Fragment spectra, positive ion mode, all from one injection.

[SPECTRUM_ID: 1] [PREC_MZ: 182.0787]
182.0777=57.0% precursor
166.0563=4.4%
165.0520=100.0% C7H10NaO3+
154.0715=5.9%
147.0415=13.7%
137.0751=3.2%
136.0717=85.6% C6H11NNaO+
123.0394=19.7% C5H8NaO2+
119.0446=7.8% C6H8NaO+
Annotation: Tentative composition C7H13NNaO3+. This scan alone may not settle the call. (p = 0.74). Elutes at 0.3 min.

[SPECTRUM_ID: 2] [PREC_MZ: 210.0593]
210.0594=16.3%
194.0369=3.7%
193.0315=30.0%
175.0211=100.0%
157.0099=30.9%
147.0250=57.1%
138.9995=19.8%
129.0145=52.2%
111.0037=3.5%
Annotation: Tentative composition C6H12NO7+. This ion alone may not settle the call. Much of the strong signal is not assigned to this ion. Elutes at 0.3 min.

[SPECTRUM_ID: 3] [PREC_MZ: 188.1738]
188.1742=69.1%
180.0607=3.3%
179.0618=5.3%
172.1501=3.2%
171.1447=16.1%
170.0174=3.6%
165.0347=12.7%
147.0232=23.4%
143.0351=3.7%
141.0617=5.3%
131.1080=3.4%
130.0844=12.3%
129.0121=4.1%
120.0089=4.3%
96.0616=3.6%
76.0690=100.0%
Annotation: Tentative composition C9H22N3O+. This scan alone may not settle the call. Much of the strong signal is not assigned to this ion. Elutes at 0.2 min.

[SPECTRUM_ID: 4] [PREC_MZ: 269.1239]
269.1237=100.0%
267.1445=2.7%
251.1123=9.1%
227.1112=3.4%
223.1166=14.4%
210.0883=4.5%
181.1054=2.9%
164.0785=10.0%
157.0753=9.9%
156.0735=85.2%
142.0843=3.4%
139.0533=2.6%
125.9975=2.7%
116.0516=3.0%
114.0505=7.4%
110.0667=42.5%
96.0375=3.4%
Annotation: Tentative composition C11H17N4O4+. This scan alone may not settle the call. Much of the strong signal is not assigned to this ion. Elutes at 0.3 min.

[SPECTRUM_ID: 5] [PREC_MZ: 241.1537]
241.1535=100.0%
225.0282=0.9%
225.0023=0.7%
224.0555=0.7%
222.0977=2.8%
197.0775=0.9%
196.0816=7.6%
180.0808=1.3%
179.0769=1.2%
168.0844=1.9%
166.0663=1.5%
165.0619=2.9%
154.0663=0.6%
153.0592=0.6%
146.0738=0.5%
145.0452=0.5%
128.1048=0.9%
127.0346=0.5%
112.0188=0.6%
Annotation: Tentative composition C12H21N2O3+. Elutes at 0.3 min.

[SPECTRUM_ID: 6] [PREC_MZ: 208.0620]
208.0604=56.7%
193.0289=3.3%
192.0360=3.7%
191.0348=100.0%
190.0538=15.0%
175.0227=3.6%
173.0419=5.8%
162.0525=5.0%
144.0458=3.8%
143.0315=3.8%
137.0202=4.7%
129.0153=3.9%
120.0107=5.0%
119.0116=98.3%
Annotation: Precursor loses NH3 to 191.0348. Ranked ion formulas (unconfirmed): C10H10NO4+ 0.84; C7H14NO4S+ 0.16. If right, neutral C10H9NO4, [M+H]+. Under C10H10NO4+: fragments: 191.0348 C10H7O4+, 162.0525 C9H8NO2+. Elutes at 0.4 min.

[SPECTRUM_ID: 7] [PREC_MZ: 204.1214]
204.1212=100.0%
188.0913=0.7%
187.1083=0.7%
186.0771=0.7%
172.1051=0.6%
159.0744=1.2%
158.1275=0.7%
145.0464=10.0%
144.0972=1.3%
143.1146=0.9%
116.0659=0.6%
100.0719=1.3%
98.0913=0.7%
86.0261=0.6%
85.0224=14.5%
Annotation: Composition C9H18NO4+; not identified further. This scan alone may not settle the call. Elutes at 0.3 min.

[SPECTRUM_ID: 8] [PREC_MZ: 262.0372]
262.0359=33.5% precursor
245.0083=3.9%
218.0351=3.1%
217.0320=8.5%
216.0309=100.0% C8H10NO4S+
182.0800=7.9% C9H12NO3+ (*Oc1ccc(CC(N)C(=O)O)cc1)
165.0501=7.7%
137.0750=3.6%
136.0716=31.3%
85.0222=3.9%
Annotation: Likely tyrosine O-sulfate, NC(Cc1ccc(OS(=O)(=O)O)cc1)C(=O)O (C9H11NO6S, [M+H]+). (p = 0.73). Elutes at 0.4 min.
Possible structures for C9H11NO6S [M+H]+ (probability): tyrosine O-sulfate, NC(Cc1ccc(OS(=O)(=O)O)cc1)C(=O)O, p=0.73; not listed, p=0.27

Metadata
Organism or sample type: Homo sapiens
Instrument: maXis
Clinical group: healthy
Material: urine
Dataset: DrugMetabolism
